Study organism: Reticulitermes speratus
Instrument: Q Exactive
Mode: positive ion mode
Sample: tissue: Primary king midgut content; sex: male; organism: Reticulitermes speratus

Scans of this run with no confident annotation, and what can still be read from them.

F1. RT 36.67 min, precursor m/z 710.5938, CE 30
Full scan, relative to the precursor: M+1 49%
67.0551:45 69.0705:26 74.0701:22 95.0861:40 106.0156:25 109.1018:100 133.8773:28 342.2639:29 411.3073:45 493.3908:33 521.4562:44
No confident formula. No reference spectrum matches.

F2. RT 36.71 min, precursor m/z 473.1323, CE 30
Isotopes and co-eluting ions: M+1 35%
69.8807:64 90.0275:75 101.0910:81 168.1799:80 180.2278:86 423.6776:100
Ion formula C21H26KN2O8+; adduct and structure open. Another ion of the same compound would help confirm this. Much of the strong signal is not assigned to this ion.

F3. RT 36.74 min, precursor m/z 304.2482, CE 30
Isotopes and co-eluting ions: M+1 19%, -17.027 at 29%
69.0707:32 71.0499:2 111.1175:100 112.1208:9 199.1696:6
Likely 2,2,4-Trimethyl-1,3-pentadienol diisobutyrate, CC(C)C(=O)OCC(C)(C)C(OC(=O)C(C)C)C(C)C (C16H30O4, [M+NH4]+). Class: Carboxylic acids and derivatives.
Candidates for C16H30O4 [M+NH4]+, with the chance of each: 2,2,4-Trimethyl-1,3-pentadienol diisobutyrate, CC(C)C(=O)OCC(C)(C)C(OC(=O)C(C)C)C(C)C (87%); (3-butanoyloxy-2,2,4-trimethylpentyl) butanoate, CCCC(=O)OCC(C)(C)C(OC(=O)CCC)C(C)C (4%); not listed (9%)
Peak assignments: 69.0707 = C5H9+; 111.1175 = C8H15+ (C8H19NO4 lost); 199.1696 = C12H23O2+ (C4H11NO2 lost)

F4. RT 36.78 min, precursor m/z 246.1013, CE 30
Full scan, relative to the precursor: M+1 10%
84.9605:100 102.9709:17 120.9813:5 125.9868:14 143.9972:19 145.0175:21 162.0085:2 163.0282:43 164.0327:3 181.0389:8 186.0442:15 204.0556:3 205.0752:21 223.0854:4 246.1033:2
Likely calcium adduct ion: CaC9H20NO4+.

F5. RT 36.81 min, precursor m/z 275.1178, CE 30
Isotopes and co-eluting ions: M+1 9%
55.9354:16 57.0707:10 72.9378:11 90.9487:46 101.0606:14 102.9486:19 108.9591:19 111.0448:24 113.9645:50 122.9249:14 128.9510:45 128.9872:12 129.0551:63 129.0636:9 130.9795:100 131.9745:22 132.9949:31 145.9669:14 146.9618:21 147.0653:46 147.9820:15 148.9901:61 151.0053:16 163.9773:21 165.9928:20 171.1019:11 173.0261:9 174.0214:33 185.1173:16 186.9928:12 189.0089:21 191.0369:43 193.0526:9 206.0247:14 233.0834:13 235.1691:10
Likely iron adduct ion: FeC11H25NO3+.

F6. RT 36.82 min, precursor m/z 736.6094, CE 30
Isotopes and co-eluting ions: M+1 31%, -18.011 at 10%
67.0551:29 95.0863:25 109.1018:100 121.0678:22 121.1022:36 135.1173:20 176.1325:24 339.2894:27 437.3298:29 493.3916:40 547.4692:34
No confident formula. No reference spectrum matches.

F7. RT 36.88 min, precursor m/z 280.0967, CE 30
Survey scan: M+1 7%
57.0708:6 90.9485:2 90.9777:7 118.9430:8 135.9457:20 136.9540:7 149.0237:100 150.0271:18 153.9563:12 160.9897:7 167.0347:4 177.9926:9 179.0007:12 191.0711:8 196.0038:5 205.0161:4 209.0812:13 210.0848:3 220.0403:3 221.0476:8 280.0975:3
Ranked ion formulas (unconfirmed): C17H14NO3+ (35% of fragment height). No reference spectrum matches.

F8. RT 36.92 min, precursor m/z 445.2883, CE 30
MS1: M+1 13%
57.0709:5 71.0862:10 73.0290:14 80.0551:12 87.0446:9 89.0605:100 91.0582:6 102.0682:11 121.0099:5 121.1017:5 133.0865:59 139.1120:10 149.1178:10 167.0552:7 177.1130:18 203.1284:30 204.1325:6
No confident formula. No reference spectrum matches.

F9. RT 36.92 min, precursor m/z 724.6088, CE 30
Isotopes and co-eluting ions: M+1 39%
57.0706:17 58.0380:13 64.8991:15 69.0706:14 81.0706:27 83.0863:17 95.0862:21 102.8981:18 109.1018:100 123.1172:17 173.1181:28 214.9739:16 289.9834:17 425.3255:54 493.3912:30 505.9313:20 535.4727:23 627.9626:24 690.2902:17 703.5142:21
Best ion formula, uncertain: C43H82NO7+.
Peak assignments: 57.0706 = C4H9+; 69.0706 = C5H9+; 81.0706 = C6H9+; 83.0863 = C6H11+; 95.0862 = C7H11+; 109.1018 = C8H13+; 123.1172 = C9H15+; 173.1181 = C9H17O3+; 493.3912 = C30H53O5+; 535.4727 = C34H63O4+ (C9H19NO3 lost)

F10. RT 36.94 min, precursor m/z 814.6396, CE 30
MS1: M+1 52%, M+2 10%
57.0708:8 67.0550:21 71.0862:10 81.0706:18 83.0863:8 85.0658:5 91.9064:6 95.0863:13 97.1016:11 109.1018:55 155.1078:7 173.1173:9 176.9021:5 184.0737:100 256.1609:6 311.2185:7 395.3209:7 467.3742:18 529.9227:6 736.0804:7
No confident formula. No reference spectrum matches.

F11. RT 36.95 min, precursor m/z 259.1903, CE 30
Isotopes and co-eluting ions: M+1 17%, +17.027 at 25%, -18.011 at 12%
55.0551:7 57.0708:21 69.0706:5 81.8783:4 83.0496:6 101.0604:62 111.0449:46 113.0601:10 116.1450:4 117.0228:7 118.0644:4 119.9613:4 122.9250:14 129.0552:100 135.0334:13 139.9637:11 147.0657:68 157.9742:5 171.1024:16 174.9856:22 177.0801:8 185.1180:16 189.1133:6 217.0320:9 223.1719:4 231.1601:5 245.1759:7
Tentatively dibutyladipate, CCCCOC(=O)CCCCC(=O)OCCCC (C14H26O4, [M+H]+).
Candidates for C14H26O4 [M+H]+, with the chance of each: dibutyladipate, CCCCOC(=O)CCCCC(=O)OCCCC (54%); Diisobutyl adipate, CC(C)COC(=O)CCCCC(=O)OCC(C)C (19%); not listed (27%)
Peak assignments: 55.0551 = C4H7+; 57.0708 = C4H9+; 69.0706 = C5H9+ (C9H18O4 lost); 83.0496 = C5H7O+ (C9H20O3 lost); 101.0604 = C5H9O2+ (C9H18O2 lost); 111.0449 = C6H7O2+ (C8H20O2 lost); 113.0601 = C6H9O2+ (C8H18O2 lost); 129.0552 = C6H9O3+ (C8H18O lost); 147.0657 = C6H11O4+ (C8H16 lost); 171.1024 = C9H15O3+ (C5H12O lost); 185.1180 = C10H17O3+ (C4H10O lost); 189.1133 = C9H17O4+ (C5H10 lost); 231.1601 = C12H23O4+ (C2H4 lost); 245.1759 = C13H25O4+ (CH2 lost)

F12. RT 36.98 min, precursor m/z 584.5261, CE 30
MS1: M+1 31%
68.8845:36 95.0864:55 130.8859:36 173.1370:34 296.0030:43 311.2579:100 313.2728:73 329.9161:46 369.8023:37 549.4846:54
Best ion formula, uncertain: C35H70NO5+.

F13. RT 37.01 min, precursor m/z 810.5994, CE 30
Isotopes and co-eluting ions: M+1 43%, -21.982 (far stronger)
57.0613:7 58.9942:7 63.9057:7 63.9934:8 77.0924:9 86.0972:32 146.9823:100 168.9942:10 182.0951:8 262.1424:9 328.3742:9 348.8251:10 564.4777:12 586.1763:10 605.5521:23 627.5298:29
Best ion formula, uncertain: C46H85NO8P+. Much of the strong signal is not assigned to this ion.

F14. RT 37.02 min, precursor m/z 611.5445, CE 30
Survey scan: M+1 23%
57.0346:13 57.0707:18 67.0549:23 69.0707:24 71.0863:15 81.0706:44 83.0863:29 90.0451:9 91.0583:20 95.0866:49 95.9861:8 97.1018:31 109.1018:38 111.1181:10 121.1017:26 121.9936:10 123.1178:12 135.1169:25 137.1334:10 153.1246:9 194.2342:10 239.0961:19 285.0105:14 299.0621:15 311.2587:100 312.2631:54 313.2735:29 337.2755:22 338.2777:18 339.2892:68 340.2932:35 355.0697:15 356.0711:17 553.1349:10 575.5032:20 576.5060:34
Best ion formula, uncertain: C37H72NO5+.

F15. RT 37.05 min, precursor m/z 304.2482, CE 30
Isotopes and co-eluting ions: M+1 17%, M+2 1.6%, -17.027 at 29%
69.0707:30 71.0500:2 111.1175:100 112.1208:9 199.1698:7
Likely 2,2,4-Trimethyl-1,3-pentadienol diisobutyrate, CC(C)C(=O)OCC(C)(C)C(OC(=O)C(C)C)C(C)C (C16H30O4, [M+NH4]+).
Candidates for C16H30O4 [M+NH4]+, with the chance of each: 2,2,4-Trimethyl-1,3-pentadienol diisobutyrate, CC(C)C(=O)OCC(C)(C)C(OC(=O)C(C)C)C(C)C (87%); (3-butanoyloxy-2,2,4-trimethylpentyl) butanoate, CCCC(=O)OCC(C)(C)C(OC(=O)CCC)C(C)C (4%); not listed (9%)
Peak assignments: 69.0707 = C5H9+; 111.1175 = C8H15+ (C8H19NO4 lost); 199.1698 = C12H23O2+ (C4H11NO2 lost)

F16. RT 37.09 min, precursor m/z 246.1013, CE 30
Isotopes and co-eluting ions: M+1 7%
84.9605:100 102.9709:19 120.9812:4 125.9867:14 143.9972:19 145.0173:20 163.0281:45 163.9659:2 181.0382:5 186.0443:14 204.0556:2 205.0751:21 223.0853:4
Likely calcium adduct ion: CaC9H20NO4+.
